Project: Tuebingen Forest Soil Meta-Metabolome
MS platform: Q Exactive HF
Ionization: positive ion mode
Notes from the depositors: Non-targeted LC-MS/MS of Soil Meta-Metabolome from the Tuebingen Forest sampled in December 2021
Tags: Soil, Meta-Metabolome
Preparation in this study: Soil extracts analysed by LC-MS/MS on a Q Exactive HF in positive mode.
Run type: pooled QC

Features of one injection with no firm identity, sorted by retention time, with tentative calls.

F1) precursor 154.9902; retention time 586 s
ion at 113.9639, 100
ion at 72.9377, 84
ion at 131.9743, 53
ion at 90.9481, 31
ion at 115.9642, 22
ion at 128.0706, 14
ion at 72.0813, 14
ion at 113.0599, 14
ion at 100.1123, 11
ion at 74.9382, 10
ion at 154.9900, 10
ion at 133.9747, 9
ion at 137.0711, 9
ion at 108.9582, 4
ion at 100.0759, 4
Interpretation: Likely inorganic or metal-containing ion.

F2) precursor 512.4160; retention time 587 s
ion at 89.0602, 100 "C4H9O2+"
ion at 133.0861, 50 "C6H13O3+"
ion at 74.0970, 17
ion at 217.9275, 15
ion at 87.0444, 13 "C4H7O2+"
ion at 177.1119, 13 "C8H17O4+"
ion at 57.0705, 10 "C4H9+"
ion at 71.0862, 7 "C5H11+"
ion at 327.2016, 6 "C14H31O8+"
ion at 90.0637, 4
Interpretation: [M+NH4]+ of C26H54O8; a weak lead is Dodecylheptaglycol, CCCCCCCCCCCCOCCOCCOCCOCCOCCOCCOCCO or something close to it. Class: Organooxygen compounds.
Possible structures for C26H54O8 [M+NH4]+ (probability): Dodecylheptaglycol, CCCCCCCCCCCCOCCOCCOCCOCCOCCOCCOCCO, p=0.57; not listed, p=0.43

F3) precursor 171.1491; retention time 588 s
ion at 89.0714, 100 "C3H9N2O+ (loss of C6H10)"
ion at 72.0450, 88 "C3H6NO+ (loss of C6H13N)"
ion at 171.1492, 78 "C9H19N2O+ (precursor)"
ion at 132.0808, 39
ion at 57.0342, 32 "C3H5O+"
ion at 83.0860, 23 "C6H11+ (loss of C3H8N2O)"
ion at 149.9404, 20
ion at 146.0809, 19
ion at 131.0857, 15
ion at 131.9299, 15
ion at 159.1046, 12
ion at 118.0650, 11
ion at 90.9036, 11
ion at 55.0549, 11 "C4H7+"
ion at 145.0882, 8
ion at 100.1123, 6 "C6H14N+ (loss of C3H5NO)"
ion at 146.0937, 5
ion at 144.0803, 4
Interpretation: Likely formula C9H18N2O ([M+H]+, ion C9H19N2O+).
Possible structures for C9H18N2O [M+H]+ (probability): 3-Cyclohexyl-1,1-dimethylurea, CN(C)C(=O)NC1CCCCC1, p=0.16; not listed, p=0.84

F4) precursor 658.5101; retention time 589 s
ion at 89.0602, 100 "C4H9O2+"
ion at 133.0860, 43 "C6H13O3+"
ion at 177.1120, 11 "C8H17O4+"
ion at 87.0445, 8 "C4H7O2+"
ion at 90.0634, 6
ion at 57.0705, 5 "C4H9+"
Interpretation: Likely formula C33H68O11 ([M+NH4]+, ion C33H72NO11+). Class: Organooxygen compounds.
Possible structures for C33H68O11 [M+NH4]+ (probability): C13-Alcohol-10-ethoxylate, CCCCCCCCCCCCCOCCOCCOCCOCCOCCOCCOCCOCCOCCOCCO, p=0.23; CCCCCCCCCCCC(C)OCCOCCOCCOCCOCCOCCOCCOCCOCCOCCO, p=0.20; CC(C)CCCCCCCCCCOCCOCCOCCOCCOCCOCCOCCOCCOCCOCCO, p=0.05; not listed, p=0.52

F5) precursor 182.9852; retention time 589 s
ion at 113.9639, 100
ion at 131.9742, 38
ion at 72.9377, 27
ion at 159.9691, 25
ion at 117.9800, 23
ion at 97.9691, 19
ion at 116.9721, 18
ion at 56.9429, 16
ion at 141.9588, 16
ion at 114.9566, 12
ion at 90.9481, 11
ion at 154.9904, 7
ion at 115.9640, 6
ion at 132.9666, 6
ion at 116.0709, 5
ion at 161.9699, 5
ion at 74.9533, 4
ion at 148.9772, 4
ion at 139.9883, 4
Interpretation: Likely inorganic or metal-containing ion.

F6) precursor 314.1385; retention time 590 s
ion at 268.0966, 100 "C16H14NO3+ (loss of C2H6O)"
ion at 269.1001, 19
ion at 299.2007, 15
ion at 286.1075, 13 "C16H16NO4+ (loss of C2H4)"
ion at 187.1118, 10 "C13H15O+"
Interpretation: [M+H]+ of C18H19NO4, probably Coumarin 314, CCOC(=O)c1cc2cc3c4c(c2oc1=O)CCCN4CCC3. Class: Coumarins and derivatives.
Possible structures for C18H19NO4 [M+H]+ (probability): Coumarin 314, CCOC(=O)c1cc2cc3c4c(c2oc1=O)CCCN4CCC3, p=0.88; not listed, p=0.12

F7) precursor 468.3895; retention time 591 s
ion at 89.0602, 100
ion at 133.0859, 48
ion at 74.0969, 27
ion at 129.9875, 17
ion at 90.9773, 14
ion at 217.8284, 14
ion at 177.1122, 12
ion at 57.0707, 10 "C4H9+"
ion at 217.8025, 9
ion at 283.1760, 8 "C12H27O7+"
ion at 109.1015, 6 "C8H13+"
ion at 303.3314, 5
ion at 90.0640, 5
ion at 74.0928, 5
ion at 85.1014, 5 "C6H13+"
ion at 87.0445, 5 "C4H7O2+"
ion at 69.0704, 5 "C5H9+"
Interpretation: Ion formula probably C24H54NO7+.

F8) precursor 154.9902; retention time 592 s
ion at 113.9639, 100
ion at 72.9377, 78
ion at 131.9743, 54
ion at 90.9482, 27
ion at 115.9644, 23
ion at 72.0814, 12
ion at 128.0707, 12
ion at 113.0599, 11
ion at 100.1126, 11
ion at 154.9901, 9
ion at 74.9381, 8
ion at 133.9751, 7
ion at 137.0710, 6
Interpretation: Likely inorganic or metal-containing ion.

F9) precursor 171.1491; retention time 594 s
ion at 89.0714, 100 "C3H9N2O+ (loss of C6H10)"
ion at 171.1492, 83 "C9H19N2O+ (precursor)"
ion at 72.0450, 79 "C3H6NO+ (loss of C6H13N)"
ion at 132.0809, 43
ion at 57.0342, 30 "C3H5O+"
ion at 83.0861, 22 "C6H11+ (loss of C3H8N2O)"
ion at 149.9407, 21
ion at 131.9301, 20
ion at 146.0811, 18
ion at 131.0857, 17
ion at 159.1042, 13
ion at 118.0652, 12
ion at 90.9039, 12
ion at 55.0549, 9 "C4H7+"
ion at 100.1122, 7 "C6H14N+ (loss of C3H5NO)"
ion at 145.0885, 7
ion at 57.0706, 6 "C4H9+"
ion at 87.0447, 5
ion at 102.0915, 5 "C5H12NO+ (loss of C4H7N)"
ion at 73.0288, 4
Interpretation: Likely formula C9H18N2O ([M+H]+, ion C9H19N2O+).
Possible structures for C9H18N2O [M+H]+ (probability): 3-Cyclohexyl-1,1-dimethylurea, CN(C)C(=O)NC1CCCCC1, p=0.16; not listed, p=0.84

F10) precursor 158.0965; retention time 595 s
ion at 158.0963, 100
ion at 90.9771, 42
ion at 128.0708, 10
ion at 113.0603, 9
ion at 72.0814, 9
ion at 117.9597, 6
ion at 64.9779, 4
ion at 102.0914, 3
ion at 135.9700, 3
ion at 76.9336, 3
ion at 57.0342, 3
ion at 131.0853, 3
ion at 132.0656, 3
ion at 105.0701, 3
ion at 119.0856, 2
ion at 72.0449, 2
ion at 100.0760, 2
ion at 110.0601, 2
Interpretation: By mass alone: 131.0853 C10H11+, 105.0701 C8H9+.

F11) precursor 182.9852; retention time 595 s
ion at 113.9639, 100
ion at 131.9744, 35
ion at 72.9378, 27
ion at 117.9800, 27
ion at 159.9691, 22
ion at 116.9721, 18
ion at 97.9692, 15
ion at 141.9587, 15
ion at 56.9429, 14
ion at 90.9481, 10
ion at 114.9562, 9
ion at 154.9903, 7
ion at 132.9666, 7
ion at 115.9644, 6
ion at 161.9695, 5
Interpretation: Likely inorganic or metal-containing ion.

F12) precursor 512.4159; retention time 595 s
ion at 89.0602, 100 "C4H9O2+"
ion at 133.0859, 50 "C6H13O3+"
ion at 74.0970, 17
ion at 219.1690, 13
ion at 57.0706, 12 "C4H9+"
ion at 177.1117, 9 "C8H17O4+"
ion at 90.9768, 8
ion at 87.0446, 6 "C4H7O2+"
ion at 327.2006, 6
ion at 71.0862, 5 "C5H11+"
Interpretation: [M+NH4]+ of C26H54O8; a weak lead is Dodecylheptaglycol, CCCCCCCCCCCCOCCOCCOCCOCCOCCOCCOCCO or something close to it. Class: Organooxygen compounds.
Possible structures for C26H54O8 [M+NH4]+ (probability): Dodecylheptaglycol, CCCCCCCCCCCCOCCOCCOCCOCCOCCOCCOCCO, p=0.57; not listed, p=0.43

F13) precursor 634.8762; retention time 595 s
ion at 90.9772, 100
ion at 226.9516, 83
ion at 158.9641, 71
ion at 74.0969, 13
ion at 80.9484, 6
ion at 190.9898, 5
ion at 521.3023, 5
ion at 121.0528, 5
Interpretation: Likely inorganic or metal-containing ion.

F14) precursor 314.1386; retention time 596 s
ion at 268.0968, 100 "C16H14NO3+ (loss of C2H6O)"
ion at 269.1001, 17
ion at 286.1077, 12 "C16H16NO4+ (loss of C2H4)"
ion at 187.1118, 10 "C13H15O+"
ion at 299.2003, 10
ion at 218.0536, 7
Interpretation: [M+H]+ of C18H19NO4, probably Coumarin 314, CCOC(=O)c1cc2cc3c4c(c2oc1=O)CCCN4CCC3. Class: Coumarins and derivatives.
Possible structures for C18H19NO4 [M+H]+ (probability): Coumarin 314, CCOC(=O)c1cc2cc3c4c(c2oc1=O)CCCN4CCC3, p=0.88; not listed, p=0.12

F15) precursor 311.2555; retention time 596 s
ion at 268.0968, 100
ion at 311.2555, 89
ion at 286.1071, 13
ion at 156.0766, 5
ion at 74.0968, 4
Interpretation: The ion is C17H36NaO3+. Another ion of the same compound would help confirm this. Some main peaks are unassigned, so the spectrum may be mixed.

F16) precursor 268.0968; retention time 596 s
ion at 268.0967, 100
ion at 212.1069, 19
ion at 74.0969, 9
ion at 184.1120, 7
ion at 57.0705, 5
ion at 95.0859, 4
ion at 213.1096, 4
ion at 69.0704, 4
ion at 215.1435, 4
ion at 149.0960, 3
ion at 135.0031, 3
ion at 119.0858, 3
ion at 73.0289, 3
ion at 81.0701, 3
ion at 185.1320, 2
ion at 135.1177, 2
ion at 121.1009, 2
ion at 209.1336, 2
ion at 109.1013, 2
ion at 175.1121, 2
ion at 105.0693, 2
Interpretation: The ion is C16H14NO3+.

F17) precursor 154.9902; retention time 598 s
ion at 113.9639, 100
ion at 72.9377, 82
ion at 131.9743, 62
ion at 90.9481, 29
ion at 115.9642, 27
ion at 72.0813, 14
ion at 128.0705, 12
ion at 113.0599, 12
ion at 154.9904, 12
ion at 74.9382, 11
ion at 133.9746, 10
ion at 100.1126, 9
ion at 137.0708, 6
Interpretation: Likely inorganic or metal-containing ion.

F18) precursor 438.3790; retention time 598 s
ion at 89.0602, 100
ion at 133.0860, 45
ion at 239.1487, 20 "C10H23O6+"
ion at 90.9772, 12
ion at 74.0970, 11
ion at 177.1122, 7
ion at 57.0705, 7 "C4H9+"
ion at 71.0861, 6 "C5H11+"
ion at 90.0634, 4
Interpretation: Likely formula C23H48O6 ([M+NH4]+, ion C23H52NO6+). Class: Organooxygen compounds.
Possible structures for C23H48O6 [M+NH4]+ (probability): 2-[2-[2-[2-(2-tridecoxyethoxy)ethoxy]ethoxy]ethoxy]ethanol, CCCCCCCCCCCCCOCCOCCOCCOCCOCCO, p=0.13; CCCCCCCCCCCC(C)OCCOCCOCCOCCOCCO (in silico), p=0.08; CCCCCCCC(CCCCC)OCCOCCOCCOCCOCCO, p=0.03; not listed, p=0.76

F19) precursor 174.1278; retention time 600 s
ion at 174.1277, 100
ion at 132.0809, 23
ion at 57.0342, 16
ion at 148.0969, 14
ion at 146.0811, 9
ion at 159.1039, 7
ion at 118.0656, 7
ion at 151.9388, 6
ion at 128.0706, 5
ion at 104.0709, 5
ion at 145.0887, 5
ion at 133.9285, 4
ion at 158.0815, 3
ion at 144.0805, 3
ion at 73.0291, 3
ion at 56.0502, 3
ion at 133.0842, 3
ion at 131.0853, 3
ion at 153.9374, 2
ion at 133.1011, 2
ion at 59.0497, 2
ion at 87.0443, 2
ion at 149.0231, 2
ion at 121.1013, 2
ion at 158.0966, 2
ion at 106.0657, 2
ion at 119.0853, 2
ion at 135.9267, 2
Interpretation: Ion formula probably C12H16N+.
